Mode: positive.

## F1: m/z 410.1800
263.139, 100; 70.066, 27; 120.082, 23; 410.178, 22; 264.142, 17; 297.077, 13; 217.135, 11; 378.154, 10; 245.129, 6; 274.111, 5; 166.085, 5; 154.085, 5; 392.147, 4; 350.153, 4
Low-mass fragments fit 120.082 C8H10N+, 70.066 C4H8N+. No formula scored well. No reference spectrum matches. Retention 3.6 min.

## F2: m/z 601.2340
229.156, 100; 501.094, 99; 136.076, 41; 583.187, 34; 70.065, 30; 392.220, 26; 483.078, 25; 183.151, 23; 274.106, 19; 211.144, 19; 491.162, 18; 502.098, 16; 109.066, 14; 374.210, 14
Low-mass fragments fit 136.076 C8H10NO+, 70.065 C4H8N+. No formula scored well. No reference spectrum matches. Retention 3.6 min.

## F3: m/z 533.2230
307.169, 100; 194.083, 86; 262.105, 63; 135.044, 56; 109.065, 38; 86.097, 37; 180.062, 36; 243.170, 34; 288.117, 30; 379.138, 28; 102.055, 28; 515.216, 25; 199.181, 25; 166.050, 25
Low-mass fragments fit 102.055 C4H8NO2+, 86.097 C5H12N+. No formula scored well. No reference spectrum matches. Retention 3.6 min.

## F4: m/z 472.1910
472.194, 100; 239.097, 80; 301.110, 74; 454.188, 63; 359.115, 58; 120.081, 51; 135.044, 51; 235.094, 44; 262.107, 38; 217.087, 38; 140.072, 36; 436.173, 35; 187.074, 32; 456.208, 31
Low-mass fragments fit 120.081 C8H10N+. No formula scored well. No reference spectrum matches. Retention 3.6 min.

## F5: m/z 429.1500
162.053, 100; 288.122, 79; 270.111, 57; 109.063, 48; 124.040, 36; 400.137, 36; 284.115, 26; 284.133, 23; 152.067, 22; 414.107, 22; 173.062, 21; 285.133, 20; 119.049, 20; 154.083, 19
Low-mass fragments fit 124.040 C6H6NO2+. No formula scored well. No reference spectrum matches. Retention 3.6 min.

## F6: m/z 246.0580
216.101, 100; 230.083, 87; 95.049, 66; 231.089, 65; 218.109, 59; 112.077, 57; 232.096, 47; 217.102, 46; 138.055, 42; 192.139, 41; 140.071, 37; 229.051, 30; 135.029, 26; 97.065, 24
No formula scored well. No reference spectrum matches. Retention 3.6 min.

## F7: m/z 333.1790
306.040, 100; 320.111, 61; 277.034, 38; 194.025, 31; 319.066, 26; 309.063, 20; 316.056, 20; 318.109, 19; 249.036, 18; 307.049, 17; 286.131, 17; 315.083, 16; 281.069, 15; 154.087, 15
Low-mass fragments fit 154.087 C8H12NO2+. No formula scored well. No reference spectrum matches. Retention 3.6 min.

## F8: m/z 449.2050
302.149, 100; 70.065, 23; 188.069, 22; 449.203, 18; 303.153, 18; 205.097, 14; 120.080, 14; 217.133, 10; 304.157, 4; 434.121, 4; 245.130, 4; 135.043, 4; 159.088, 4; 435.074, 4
Low-mass fragments fit 120.080 C8H10N+, 70.065 C4H8N+. No formula scored well. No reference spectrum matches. Retention 3.6 min.

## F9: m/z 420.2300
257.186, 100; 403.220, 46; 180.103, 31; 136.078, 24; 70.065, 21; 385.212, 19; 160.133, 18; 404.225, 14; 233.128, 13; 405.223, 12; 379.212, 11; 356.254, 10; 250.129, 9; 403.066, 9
Low-mass fragments fit 70.065 C4H8N+. No formula scored well. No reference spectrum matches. Retention 3.6 min.

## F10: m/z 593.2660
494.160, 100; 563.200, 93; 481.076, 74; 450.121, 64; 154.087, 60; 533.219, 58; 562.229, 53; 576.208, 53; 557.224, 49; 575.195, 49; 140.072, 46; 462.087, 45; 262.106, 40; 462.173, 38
Low-mass fragments fit 154.087 C8H12NO2+, 140.072 C7H10NO2+. No formula scored well. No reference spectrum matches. Retention 3.6 min.

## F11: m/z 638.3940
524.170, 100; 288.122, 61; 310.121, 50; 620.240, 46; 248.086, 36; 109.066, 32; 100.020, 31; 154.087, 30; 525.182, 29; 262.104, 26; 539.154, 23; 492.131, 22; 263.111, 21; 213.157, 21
Low-mass fragments fit 154.087 C8H12NO2+, 109.066 C7H9O+. No formula scored well. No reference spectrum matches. Retention 3.7 min.

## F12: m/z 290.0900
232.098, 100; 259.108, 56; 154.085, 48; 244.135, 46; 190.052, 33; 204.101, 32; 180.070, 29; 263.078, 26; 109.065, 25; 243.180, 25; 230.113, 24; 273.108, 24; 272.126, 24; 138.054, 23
Losses from the precursor: HCN to 263.078. Low-mass fragments fit 109.065 C7H9O+. No formula scored well. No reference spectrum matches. Retention 3.7 min.

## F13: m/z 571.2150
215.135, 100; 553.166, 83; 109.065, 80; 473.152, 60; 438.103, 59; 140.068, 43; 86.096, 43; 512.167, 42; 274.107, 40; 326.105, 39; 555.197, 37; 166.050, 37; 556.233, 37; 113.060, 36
Low-mass fragments fit 113.060 C6H9O2+. No formula scored well. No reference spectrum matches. Retention 3.7 min.

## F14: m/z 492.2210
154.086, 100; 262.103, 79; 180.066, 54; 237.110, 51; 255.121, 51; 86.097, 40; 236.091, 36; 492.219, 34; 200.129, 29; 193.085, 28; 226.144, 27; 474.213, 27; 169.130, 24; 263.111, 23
Low-mass fragments fit 86.097 C5H12N+. No formula scored well. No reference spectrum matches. Retention 3.7 min.

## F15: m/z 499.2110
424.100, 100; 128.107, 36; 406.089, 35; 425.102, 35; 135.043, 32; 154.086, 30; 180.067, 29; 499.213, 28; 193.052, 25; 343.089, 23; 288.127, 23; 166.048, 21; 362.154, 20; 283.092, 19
No formula scored well. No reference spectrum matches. Retention 3.7 min.

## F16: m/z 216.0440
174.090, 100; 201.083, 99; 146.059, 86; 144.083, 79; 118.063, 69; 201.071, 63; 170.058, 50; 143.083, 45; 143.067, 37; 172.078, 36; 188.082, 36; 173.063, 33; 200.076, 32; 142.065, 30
Low-mass fragments fit 142.065 C10H8N+. No formula scored well. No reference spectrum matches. Retention 3.7 min.

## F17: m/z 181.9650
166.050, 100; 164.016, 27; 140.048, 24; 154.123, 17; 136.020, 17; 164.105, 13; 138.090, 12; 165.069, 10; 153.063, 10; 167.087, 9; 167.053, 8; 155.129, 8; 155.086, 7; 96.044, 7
No formula scored well. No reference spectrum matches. Retention 3.7 min.

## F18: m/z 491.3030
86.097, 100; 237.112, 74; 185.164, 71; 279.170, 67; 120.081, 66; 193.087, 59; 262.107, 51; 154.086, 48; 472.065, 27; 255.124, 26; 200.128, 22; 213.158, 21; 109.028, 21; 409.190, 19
Low-mass fragments fit 120.081 C8H10N+, 86.097 C5H12N+. Formula candidates: C29H39N4O3+ 0.10. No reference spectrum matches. Retention 3.7 min.

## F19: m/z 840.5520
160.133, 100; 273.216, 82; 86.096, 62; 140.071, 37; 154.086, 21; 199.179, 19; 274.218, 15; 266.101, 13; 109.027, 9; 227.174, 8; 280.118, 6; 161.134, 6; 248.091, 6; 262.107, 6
Low-mass fragments fit 140.071 C7H10NO2+, 86.096 C5H12N+. No formula scored well. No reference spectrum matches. Retention 3.7 min.

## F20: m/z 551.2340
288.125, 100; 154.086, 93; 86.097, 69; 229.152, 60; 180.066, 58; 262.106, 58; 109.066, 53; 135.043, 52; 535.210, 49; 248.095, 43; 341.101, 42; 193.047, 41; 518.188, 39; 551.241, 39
Low-mass fragments fit 109.066 C7H9O+, 86.097 C5H12N+. No formula scored well. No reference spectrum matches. Retention 3.7 min.

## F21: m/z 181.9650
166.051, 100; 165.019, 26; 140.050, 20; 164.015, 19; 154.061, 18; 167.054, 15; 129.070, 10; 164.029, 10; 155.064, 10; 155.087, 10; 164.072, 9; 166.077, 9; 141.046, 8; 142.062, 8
No formula scored well. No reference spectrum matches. Retention 3.7 min.

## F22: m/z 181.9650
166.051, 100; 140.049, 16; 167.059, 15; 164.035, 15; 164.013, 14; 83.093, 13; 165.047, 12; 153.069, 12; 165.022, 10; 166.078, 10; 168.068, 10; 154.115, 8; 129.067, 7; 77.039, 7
No formula scored well. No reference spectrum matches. Retention 3.8 min.

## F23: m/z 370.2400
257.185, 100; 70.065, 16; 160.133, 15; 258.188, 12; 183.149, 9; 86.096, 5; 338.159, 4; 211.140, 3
Low-mass fragments fit 86.096 C5H12N+, 70.065 C4H8N+. No formula scored well. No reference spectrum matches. Retention 3.8 min.

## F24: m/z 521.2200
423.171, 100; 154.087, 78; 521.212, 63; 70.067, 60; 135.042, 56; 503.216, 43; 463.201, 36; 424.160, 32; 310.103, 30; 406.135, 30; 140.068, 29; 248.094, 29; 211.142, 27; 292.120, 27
Low-mass fragments fit 154.087 C8H12NO2+. No formula scored well. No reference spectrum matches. Retention 3.8 min.

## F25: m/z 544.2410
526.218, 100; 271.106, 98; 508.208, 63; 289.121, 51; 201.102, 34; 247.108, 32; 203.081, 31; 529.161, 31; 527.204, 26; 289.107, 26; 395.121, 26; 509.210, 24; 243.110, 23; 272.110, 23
No formula scored well. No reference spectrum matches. Retention 3.8 min.

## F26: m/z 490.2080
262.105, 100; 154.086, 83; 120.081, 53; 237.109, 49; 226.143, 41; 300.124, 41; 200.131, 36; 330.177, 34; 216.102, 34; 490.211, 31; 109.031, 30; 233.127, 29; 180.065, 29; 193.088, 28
Low-mass fragments fit 120.081 C8H10N+. No formula scored well. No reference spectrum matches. Retention 3.8 min.

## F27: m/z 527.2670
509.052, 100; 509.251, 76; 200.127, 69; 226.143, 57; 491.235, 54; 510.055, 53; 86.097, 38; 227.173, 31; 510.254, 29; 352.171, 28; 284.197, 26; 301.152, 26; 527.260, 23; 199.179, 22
Low-mass fragments fit 86.097 C5H12N+. No formula scored well. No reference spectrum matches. Retention 3.8 min.

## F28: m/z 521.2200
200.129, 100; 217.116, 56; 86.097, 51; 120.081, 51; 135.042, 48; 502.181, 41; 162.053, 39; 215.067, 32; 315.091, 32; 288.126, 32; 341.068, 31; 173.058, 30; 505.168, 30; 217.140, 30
Low-mass fragments fit 120.081 C8H10N+, 86.097 C5H12N+. No formula scored well. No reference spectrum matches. Retention 3.8 min.

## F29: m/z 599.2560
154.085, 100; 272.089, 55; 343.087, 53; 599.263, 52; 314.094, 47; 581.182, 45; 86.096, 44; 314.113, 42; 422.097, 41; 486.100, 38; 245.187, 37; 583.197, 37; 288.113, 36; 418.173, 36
Low-mass fragments fit 86.096 C5H12N+. No formula scored well. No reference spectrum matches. Retention 3.8 min.

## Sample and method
Source: Lecanicillium psalliotae
Mass spectrometer: Xevo TQ MS
Medium: brown rice
Strain: H35
Title: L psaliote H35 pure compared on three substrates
